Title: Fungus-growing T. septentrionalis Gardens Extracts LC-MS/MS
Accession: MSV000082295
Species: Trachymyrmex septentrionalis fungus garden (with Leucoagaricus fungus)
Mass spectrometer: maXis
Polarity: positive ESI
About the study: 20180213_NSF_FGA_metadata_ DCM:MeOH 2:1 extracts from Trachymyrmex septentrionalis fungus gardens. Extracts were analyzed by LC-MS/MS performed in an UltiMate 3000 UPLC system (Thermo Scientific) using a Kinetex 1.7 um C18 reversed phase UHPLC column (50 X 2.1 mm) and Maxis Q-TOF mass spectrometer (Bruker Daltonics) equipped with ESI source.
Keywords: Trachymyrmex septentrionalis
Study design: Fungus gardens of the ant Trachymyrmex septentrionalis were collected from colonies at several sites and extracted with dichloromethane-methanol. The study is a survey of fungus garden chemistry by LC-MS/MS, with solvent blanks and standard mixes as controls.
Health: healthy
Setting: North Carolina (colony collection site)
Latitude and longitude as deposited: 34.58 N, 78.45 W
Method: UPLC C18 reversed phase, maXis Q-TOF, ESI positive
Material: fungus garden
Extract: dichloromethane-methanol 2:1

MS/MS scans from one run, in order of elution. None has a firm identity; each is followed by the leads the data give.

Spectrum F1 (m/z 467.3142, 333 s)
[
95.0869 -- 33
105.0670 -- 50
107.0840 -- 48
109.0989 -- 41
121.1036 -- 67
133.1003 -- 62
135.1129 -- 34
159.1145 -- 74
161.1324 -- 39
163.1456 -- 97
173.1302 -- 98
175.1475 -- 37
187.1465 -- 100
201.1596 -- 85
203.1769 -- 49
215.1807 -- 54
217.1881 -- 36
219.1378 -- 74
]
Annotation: Ion formula probably C30H43O4+. Much of the strong signal is not assigned to this ion.

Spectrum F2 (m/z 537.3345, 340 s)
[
147.1185 -- 24
175.1445 -- 16
179.1069 -- 20 C11H15O2+
189.1632 -- 38 C14H21+
191.1794 -- 57 C14H23+
192.1815 -- 15
201.1605 -- 13
202.1660 -- 13
203.1796 -- 100 C15H23+
204.1906 -- 18
205.1947 -- 30 C15H25+
231.1799 -- 12
247.1635 -- 15
249.1826 -- 18
250.1845 -- 15
279.1317 -- 14
439.3580 -- 57 C30H47O2+ (loss of H3PO4)
440.3620 -- 13
]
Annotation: Ion formula probably C30H50O6P+. Likely class: Prenol lipids. Estimated probability 0.54.

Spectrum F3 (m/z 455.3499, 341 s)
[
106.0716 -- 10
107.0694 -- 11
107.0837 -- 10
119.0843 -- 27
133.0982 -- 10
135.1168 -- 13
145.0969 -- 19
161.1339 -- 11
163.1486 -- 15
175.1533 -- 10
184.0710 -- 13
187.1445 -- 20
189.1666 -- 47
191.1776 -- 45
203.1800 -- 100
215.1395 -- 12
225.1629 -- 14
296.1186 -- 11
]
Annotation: Composition C30H47O3+; not identified further.
